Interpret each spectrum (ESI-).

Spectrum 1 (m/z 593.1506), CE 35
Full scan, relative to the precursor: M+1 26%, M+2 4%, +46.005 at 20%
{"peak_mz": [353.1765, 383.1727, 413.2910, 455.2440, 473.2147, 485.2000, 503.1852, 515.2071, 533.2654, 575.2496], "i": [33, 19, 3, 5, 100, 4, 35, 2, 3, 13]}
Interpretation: Best ion formula, uncertain: C27H29O15-. This scan alone may not settle the call. Much of the strong signal is not assigned to this ion. Retention time: 36.7 min.

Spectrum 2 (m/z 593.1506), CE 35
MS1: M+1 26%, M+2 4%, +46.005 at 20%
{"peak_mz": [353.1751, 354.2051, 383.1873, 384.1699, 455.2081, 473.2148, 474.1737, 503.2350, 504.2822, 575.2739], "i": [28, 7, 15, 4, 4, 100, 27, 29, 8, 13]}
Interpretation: Best ion formula, uncertain: C27H29O15-. This scan alone may not settle the call. Much of the strong signal is not assigned to this ion. Retention time: 36.7 min.

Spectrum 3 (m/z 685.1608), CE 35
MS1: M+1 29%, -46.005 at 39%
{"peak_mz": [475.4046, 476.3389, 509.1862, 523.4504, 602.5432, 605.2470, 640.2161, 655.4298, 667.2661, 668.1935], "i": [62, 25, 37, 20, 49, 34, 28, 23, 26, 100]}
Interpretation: Best ion formula, uncertain: C29H33O19-. Much of the strong signal is not assigned to this ion. Retention time: 36.7 min.

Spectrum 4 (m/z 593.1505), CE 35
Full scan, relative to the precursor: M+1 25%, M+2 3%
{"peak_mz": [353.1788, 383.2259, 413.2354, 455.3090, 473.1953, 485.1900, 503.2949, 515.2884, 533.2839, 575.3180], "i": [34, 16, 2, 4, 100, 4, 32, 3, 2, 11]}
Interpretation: Best ion formula, uncertain: C27H29O15-. This scan alone may not settle the call. Much of the strong signal is not assigned to this ion. Retention time: 36.7 min.

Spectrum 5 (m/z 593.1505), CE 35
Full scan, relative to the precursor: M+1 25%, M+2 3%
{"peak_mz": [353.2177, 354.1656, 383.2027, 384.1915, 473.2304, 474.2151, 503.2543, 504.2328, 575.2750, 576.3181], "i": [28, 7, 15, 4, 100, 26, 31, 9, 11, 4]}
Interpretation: Best ion formula, uncertain: C27H29O15-. This scan alone may not settle the call. Much of the strong signal is not assigned to this ion. Retention time: 36.7 min.

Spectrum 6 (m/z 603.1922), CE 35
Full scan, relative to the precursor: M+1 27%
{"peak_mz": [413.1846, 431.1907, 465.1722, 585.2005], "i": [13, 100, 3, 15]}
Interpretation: Tentative formulas, best first: C20H36N4O15P- (78% of fragment height). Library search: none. Retention time: 36.8 min.

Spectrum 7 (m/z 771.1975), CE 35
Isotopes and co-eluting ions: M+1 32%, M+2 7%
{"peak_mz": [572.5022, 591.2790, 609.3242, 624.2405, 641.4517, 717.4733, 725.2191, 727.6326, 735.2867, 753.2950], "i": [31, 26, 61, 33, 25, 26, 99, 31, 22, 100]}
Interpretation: Best ion formula, uncertain: C33H39O21-. Much of the strong signal is not assigned to this ion. Retention time: 36.9 min.

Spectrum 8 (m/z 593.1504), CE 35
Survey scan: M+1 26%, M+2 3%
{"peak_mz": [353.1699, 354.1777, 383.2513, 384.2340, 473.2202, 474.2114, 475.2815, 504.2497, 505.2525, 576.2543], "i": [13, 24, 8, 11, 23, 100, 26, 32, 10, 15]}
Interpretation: Best ion formula, uncertain: C27H29O15-. Another ion of the same compound would help confirm this. Much of the strong signal is not assigned to this ion. Retention time: 36.9 min.

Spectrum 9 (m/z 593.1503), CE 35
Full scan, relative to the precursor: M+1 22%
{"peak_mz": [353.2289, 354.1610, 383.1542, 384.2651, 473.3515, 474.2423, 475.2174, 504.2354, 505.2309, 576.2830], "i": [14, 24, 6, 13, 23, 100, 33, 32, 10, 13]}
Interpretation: Best ion formula, uncertain: C27H29O15-. Another ion of the same compound would help confirm this. Much of the strong signal is not assigned to this ion. Retention time: 36.9 min.

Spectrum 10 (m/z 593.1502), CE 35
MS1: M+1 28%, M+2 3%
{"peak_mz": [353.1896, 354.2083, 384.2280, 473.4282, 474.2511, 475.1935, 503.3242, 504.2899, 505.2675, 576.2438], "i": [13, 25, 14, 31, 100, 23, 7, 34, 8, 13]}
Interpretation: Best ion formula, uncertain: C27H29O15-. Another ion of the same compound would help confirm this. Much of the strong signal is not assigned to this ion. Retention time: 36.9 min.

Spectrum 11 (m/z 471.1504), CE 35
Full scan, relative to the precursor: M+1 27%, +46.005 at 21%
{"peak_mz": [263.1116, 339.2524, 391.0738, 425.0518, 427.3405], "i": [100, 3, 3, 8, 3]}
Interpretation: Tentative formulas, best first: C25H29O5P2- (49% of fragment height). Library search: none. Retention time: 37.0 min.

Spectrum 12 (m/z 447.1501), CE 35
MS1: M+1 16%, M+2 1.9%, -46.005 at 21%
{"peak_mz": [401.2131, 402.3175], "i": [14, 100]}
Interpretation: Best ion formula, uncertain: C19H27O12-. Much of the strong signal is not assigned to this ion. Retention time: 37.1 min.

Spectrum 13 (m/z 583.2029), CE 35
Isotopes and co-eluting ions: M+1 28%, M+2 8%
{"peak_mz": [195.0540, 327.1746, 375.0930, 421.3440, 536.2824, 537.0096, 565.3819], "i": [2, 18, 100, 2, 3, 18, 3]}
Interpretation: Best ion formula, uncertain: C27H35O14-. (p = 0.72). Retention time: 37.4 min.
Peak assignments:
  375.0930 = C15H19O11-
  327.1746 = C24H23O-

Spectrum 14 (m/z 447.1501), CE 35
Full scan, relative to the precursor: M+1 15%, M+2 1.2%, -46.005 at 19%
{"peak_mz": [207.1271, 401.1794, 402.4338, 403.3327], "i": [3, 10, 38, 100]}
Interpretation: Best ion formula, uncertain: C19H27O12-. Much of the strong signal is not assigned to this ion. Retention time: 37.4 min.

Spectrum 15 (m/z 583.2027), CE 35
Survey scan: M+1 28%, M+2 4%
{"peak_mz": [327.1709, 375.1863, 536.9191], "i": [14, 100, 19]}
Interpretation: Best ion formula, uncertain: C27H35O14-. This scan alone may not settle the call. Retention time: 37.4 min.

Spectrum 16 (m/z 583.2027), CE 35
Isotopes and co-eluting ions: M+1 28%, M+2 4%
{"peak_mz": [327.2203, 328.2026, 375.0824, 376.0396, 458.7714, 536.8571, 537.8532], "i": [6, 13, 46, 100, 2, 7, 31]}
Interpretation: Best ion formula, uncertain: C27H35O14-. This scan alone may not settle the call. Much of the strong signal is not assigned to this ion. Retention time: 37.4 min.

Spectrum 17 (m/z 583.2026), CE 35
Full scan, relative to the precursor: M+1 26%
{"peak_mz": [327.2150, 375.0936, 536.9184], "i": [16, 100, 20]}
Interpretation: Best ion formula, uncertain: C27H35O14-. (p = 0.86). Retention time: 37.4 min.
Peak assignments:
  375.0936 = C15H19O11-

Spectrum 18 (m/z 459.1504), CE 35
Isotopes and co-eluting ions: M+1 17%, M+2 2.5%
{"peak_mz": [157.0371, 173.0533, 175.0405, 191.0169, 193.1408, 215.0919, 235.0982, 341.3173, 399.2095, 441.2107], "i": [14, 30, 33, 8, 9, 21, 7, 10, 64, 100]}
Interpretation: Best ion formula, uncertain: C20H27O12-. Much of the strong signal is not assigned to this ion. Retention time: 37.5 min.

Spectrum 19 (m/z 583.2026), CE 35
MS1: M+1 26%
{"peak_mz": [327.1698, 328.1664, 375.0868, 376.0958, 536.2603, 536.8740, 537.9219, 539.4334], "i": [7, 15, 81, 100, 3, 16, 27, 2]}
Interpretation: Best ion formula, uncertain: C27H35O14-. This scan alone may not settle the call. Much of the strong signal is not assigned to this ion. Retention time: 37.5 min.

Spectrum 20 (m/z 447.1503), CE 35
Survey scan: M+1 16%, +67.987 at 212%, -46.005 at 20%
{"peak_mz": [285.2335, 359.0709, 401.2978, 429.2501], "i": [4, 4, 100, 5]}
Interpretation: Best ion formula, uncertain: C19H27O12-. Much of the strong signal is not assigned to this ion. Retention time: 37.6 min.

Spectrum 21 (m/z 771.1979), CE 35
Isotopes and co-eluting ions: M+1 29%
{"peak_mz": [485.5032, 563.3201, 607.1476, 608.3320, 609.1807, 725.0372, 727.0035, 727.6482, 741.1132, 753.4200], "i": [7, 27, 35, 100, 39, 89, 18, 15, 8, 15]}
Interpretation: Best ion formula, uncertain: C33H39O21-. Much of the strong signal is not assigned to this ion. Retention time: 37.7 min.

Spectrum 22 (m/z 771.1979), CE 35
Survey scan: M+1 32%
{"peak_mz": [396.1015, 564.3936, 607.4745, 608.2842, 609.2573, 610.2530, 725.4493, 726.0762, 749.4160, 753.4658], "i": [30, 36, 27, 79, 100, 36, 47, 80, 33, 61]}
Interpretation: Best ion formula, uncertain: C33H39O21-. Much of the strong signal is not assigned to this ion. Retention time: 37.8 min.

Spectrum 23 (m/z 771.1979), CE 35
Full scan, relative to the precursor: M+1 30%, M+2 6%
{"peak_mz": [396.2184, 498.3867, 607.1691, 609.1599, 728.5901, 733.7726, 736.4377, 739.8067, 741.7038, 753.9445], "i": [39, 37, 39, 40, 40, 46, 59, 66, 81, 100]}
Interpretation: Best ion formula, uncertain: C33H39O21-. Much of the strong signal is not assigned to this ion. Retention time: 37.8 min.

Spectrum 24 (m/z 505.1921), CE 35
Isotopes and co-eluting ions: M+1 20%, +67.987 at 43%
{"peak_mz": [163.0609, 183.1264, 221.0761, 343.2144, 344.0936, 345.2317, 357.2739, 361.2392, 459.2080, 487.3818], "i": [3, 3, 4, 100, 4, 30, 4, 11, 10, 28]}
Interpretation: Best ion formula, uncertain: C22H33O13-. This scan alone may not settle the call. Retention time: 37.9 min.

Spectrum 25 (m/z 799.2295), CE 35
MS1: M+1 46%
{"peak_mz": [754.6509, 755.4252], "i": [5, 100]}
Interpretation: Best ion formula, uncertain: C35H43O21-. Much of the strong signal is not assigned to this ion. Retention time: 37.9 min.

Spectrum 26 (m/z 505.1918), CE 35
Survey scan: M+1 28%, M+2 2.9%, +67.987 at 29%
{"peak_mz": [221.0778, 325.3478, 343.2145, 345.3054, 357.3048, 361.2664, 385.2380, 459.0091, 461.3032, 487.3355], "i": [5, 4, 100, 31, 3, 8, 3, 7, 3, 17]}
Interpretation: Best ion formula, uncertain: C22H33O13-. This scan alone may not settle the call. Retention time: 37.9 min.

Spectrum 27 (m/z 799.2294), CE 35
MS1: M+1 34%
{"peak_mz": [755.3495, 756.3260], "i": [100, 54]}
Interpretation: Best ion formula, uncertain: C35H43O21-. Much of the strong signal is not assigned to this ion. Retention time: 37.9 min.

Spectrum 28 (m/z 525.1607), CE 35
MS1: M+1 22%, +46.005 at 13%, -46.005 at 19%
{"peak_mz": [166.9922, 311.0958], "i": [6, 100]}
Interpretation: The ion is C24H29O13-. This scan alone may not settle the call. Retention time: 38.0 min.

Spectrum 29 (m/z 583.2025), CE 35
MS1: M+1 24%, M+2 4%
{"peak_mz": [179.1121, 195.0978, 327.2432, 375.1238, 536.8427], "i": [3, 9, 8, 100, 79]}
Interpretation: Best ion formula, uncertain: C27H35O14-. This scan alone may not settle the call. Much of the strong signal is not assigned to this ion. Retention time: 38.0 min.

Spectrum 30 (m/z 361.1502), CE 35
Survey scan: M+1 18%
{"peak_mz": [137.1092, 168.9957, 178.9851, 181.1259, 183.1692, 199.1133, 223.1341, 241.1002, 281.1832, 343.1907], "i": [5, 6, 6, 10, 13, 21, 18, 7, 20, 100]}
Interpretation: Neutral losses: HPO3 to 281.1832. No formula scored well. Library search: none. Retention time: 38.0 min.

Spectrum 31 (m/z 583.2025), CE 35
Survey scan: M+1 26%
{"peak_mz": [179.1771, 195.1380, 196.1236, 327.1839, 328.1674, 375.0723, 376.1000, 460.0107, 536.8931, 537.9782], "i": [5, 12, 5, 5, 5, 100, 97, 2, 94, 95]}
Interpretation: Best ion formula, uncertain: C27H35O14-. This scan alone may not settle the call. Retention time: 38.0 min.

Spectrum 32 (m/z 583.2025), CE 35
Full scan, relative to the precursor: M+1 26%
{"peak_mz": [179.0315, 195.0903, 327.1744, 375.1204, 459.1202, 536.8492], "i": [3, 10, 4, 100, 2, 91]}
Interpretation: Best ion formula, uncertain: C27H35O14-. This scan alone may not settle the call. Much of the strong signal is not assigned to this ion. Retention time: 38.1 min.

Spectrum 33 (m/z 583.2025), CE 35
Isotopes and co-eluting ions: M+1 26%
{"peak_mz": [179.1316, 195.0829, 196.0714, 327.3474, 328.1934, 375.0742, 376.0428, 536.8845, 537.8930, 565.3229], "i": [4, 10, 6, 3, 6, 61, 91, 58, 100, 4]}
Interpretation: Best ion formula, uncertain: C27H35O14-. This scan alone may not settle the call. Much of the strong signal is not assigned to this ion. Retention time: 38.1 min.

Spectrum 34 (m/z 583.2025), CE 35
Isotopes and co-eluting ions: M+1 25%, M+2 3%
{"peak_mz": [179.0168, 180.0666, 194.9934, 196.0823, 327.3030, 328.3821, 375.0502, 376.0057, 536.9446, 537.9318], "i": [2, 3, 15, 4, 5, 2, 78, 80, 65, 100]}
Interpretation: Best ion formula, uncertain: C27H35O14-. This scan alone may not settle the call. Much of the strong signal is not assigned to this ion. Retention time: 38.1 min.

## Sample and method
Listed for the study as a whole: Petroselinum crispum, blank sample
Mass spectrometer: LTQ-FT (Thermo Fisher Scientific)
This injection: cultivar: Paramount; organism: Petroselinum crispum; treatment: cultivation shelf grown, 15N labeled; tissue: root
Title: LC-MS analysis of parsley
Repository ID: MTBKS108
